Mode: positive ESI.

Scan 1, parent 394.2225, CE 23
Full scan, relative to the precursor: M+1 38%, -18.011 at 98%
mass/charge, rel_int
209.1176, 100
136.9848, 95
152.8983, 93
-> Best ion formula, uncertain: C21H32NO6+. This scan alone may not settle the call. RT = 6.5 min

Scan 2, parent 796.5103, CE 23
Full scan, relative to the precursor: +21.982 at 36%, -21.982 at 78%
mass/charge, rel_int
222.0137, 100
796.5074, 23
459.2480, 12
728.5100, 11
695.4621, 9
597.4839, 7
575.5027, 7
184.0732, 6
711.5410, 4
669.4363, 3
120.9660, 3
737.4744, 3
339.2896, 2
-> C41H76NNaO10P+; most likely C41H76NO10P as [M+Na]+. No structure assigned. RT = 6.5 min.
Peak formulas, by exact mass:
796.5074 C41H76NNaO10P+ (precursor)
695.4621 C37H69NaO8P+
575.5027 C37H67O4+
459.2480 C21H41NaO7P+
222.0137 C4H10NNaO6P+

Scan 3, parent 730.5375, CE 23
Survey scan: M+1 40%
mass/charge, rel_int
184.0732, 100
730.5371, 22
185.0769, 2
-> C40H77NO8P+; most likely C40H76NO8P as [M+H]+. No structure assigned. RT = 6.6 min.
Peak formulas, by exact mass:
730.5371 C40H77NO8P+ (precursor)
184.0732 C5H15NO4P+

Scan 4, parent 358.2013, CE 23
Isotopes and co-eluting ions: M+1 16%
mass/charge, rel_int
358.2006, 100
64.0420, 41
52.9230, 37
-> Best ion formula, uncertain: C21H28NO4+. This scan alone may not settle the call. RT = 6.6 min

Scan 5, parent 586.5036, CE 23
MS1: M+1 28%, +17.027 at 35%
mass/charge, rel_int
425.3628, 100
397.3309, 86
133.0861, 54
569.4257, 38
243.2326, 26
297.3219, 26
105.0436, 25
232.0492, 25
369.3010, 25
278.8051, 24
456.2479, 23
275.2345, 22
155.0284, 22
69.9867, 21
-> Best ion formula, uncertain: C34H68NO6+. RT = 6.6 min.
Peak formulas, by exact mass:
425.3628 C26H49O4+
397.3309 C24H45O4+
243.2326 C15H31O2+

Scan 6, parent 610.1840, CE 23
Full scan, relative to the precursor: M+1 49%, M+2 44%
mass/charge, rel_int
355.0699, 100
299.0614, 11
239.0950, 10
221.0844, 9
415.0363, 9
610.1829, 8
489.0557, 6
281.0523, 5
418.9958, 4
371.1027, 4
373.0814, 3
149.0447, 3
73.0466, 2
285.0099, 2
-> Reads as siloxane background ion. RT = 6.6 min

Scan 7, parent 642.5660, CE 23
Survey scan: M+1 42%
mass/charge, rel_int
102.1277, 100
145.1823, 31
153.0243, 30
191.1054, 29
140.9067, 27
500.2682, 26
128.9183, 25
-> Best ion formula, uncertain: C38H76NO6+. This scan alone may not settle the call. Some main peaks are unassigned, so the spectrum may be mixed. RT = 6.6 min

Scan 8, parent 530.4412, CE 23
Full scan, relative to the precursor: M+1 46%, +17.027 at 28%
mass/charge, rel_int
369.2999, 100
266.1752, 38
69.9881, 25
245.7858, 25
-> Best ion formula, uncertain: C30H60NO6+. RT = 6.7 min.
Peak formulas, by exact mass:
369.2999 C22H41O4+
266.1752 C15H24NO3+

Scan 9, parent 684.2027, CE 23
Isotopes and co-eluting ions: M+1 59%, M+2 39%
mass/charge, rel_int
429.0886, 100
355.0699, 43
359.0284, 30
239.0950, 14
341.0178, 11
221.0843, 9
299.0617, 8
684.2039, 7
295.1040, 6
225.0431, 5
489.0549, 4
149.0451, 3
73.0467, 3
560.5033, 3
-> Reads as siloxane background ion. RT = 6.7 min

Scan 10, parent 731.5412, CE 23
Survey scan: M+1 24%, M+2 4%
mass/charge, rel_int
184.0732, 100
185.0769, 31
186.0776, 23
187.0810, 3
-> Likely the lipid PC 32:2 (C40H76NO8P, [M+H]+). The selected precursor is its M+1 isotope peak. RT = 6.8 min

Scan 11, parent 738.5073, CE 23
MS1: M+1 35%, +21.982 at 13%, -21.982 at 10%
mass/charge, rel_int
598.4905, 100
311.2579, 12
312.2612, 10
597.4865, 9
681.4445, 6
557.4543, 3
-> The ion is C41H73NO8P+. This scan alone may not settle the call. RT = 6.8 min

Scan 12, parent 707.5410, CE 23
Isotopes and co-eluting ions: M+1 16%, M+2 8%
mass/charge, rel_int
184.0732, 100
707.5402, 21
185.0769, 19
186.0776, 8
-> [M+H]+ of PC 30:0, C38H76NO8P. The selected precursor is its M+1 isotope peak. RT = 6.8 min

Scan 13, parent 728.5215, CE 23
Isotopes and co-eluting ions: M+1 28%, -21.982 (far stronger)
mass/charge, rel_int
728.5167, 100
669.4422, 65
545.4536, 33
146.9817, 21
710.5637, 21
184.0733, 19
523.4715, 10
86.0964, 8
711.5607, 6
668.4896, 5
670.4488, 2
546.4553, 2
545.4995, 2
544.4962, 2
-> Best ion formula, uncertain: C38H76NNaO8P+. Class: Glycerophospholipids. RT = 6.8 min.
Peak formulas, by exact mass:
728.5167 C38H76NNaO8P+ (precursor)
545.4536 C33H62NaO4+
523.4715 C33H63O4+
146.9817 C2H5NaO4P+
86.0964 C5H12N+

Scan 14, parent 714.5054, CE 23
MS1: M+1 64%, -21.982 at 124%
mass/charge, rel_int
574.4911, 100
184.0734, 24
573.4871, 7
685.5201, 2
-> Best ion formula, uncertain: C39H73NO8P+. This scan alone may not settle the call. RT = 6.8 min

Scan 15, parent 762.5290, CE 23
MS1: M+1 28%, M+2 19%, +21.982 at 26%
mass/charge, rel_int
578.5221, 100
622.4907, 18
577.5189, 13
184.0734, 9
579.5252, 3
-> The ion is C40H77NO10P+. RT = 6.8 min

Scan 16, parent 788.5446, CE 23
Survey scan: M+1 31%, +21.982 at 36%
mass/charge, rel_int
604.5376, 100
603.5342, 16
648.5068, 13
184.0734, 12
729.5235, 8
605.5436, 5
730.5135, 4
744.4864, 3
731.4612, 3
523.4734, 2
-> The ion is C42H79NO10P+. RT = 6.9 min

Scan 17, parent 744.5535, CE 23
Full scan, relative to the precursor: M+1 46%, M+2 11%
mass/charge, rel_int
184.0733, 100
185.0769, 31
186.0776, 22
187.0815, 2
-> Best ion formula, uncertain: C41H79NO8P+. Class: Glycerophospholipids. This scan alone may not settle the call. RT = 6.9 min.
Peak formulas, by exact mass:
184.0733 C5H15NO4P+

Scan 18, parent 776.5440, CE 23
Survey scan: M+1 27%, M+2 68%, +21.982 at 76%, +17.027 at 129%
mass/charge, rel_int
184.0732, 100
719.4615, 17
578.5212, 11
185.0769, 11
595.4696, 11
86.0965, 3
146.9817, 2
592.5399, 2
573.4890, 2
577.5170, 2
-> Tentatively the lipid PS 35:1 (C41H78NO10P, [M+H]+). RT = 6.9 min.
Peak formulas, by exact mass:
595.4696 C32H68O7P+
184.0732 C5H15NO4P+

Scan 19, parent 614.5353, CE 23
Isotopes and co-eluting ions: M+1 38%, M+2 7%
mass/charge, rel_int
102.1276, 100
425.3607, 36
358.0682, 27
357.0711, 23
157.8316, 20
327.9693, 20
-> The ion is C36H72NO6+. RT = 6.9 min

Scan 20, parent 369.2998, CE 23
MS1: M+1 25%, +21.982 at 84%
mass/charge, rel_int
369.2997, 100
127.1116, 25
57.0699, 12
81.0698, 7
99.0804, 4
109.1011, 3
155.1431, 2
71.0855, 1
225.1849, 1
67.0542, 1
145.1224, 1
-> Best ion formula, uncertain: C22H41O4+. RT = 6.9 min.
Peak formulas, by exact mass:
369.2997 C22H41O4+ (precursor)
225.1849 C14H25O2+
155.1431 C10H19O+
127.1116 C8H15O+
109.1011 C8H13+
99.0804 C6H11O+
81.0698 C6H9+
71.0855 C5H11+
57.0699 C4H9+

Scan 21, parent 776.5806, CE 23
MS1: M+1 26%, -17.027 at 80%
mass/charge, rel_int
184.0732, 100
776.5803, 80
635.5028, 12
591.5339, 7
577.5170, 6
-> Likely the lipid PC 34:1;O (C42H82NO9P, [M+H]+). RT = 6.9 min.
Peak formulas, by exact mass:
776.5803 C42H83NO9P+ (precursor)
591.5339 C38H71O4+
184.0732 C5H15NO4P+

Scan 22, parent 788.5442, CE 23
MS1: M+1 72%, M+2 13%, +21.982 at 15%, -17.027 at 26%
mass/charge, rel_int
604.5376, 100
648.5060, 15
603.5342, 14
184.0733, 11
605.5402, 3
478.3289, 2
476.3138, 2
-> The ion is C42H79NO10P+. RT = 7.0 min

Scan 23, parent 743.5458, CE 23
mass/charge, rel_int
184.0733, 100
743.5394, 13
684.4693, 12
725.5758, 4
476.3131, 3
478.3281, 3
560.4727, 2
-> Reads as multiply charged ion. Another ion of the same compound would help confirm this. The spectrum may be mixed. RT = 7.0 min

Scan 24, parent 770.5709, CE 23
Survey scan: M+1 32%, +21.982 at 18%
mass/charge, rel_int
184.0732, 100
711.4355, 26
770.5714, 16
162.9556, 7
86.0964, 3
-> Best ion formula, uncertain: C43H81NO8P+. RT = 7.0 min.
Peak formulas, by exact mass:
770.5714 C43H81NO8P+ (precursor)
184.0732 C5H15NO4P+

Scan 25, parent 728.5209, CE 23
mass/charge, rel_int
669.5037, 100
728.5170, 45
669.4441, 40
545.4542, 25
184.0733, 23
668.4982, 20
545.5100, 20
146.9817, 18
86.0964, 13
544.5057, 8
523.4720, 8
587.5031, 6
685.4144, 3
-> Best ion formula, uncertain: C38H76NNaO8P+. This scan alone may not settle the call. The spectrum may be mixed. RT = 7.0 min

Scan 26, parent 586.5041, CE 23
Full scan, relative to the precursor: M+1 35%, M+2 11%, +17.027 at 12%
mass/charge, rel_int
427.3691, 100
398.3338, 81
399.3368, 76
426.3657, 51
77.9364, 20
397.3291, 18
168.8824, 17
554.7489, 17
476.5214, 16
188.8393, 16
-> Best ion formula, uncertain: C34H68NO6+. RT = 7.0 min

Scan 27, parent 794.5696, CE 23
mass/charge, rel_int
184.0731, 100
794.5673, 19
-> C45H81NO8P+; most likely C45H80NO8P as [M+H]+. No structure assigned. This scan alone may not settle the call. RT = 7.0 min.
Peak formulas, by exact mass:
794.5673 C45H81NO8P+ (precursor)
184.0731 C5H15NO4P+

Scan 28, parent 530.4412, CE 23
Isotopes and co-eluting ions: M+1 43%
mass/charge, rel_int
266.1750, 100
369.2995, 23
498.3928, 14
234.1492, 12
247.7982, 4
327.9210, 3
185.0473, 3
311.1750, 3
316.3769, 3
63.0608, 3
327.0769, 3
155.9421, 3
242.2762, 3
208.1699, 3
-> Best ion formula, uncertain: C30H60NO6+. RT = 7.0 min.
Peak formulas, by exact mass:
369.2995 C22H41O4+
266.1750 C15H24NO3+
234.1492 C14H20NO2+

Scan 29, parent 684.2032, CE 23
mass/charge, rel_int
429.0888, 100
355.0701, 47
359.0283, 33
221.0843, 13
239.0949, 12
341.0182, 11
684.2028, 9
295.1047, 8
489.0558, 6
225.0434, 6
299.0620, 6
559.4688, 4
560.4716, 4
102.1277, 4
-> Reads as siloxane background ion. RT = 7.0 min

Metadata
Organism: Homo sapiens
Acquired on: Thermo Orbitrap Exploris 240
This injection: strain: HFF-hTERT fibroblasts; time: 48 hours post infection; treatment: mock infection; material: cultured fibroblast cells; infection status: Uninfected; sample source: Primary human fibroblast cells (HFF)
Title: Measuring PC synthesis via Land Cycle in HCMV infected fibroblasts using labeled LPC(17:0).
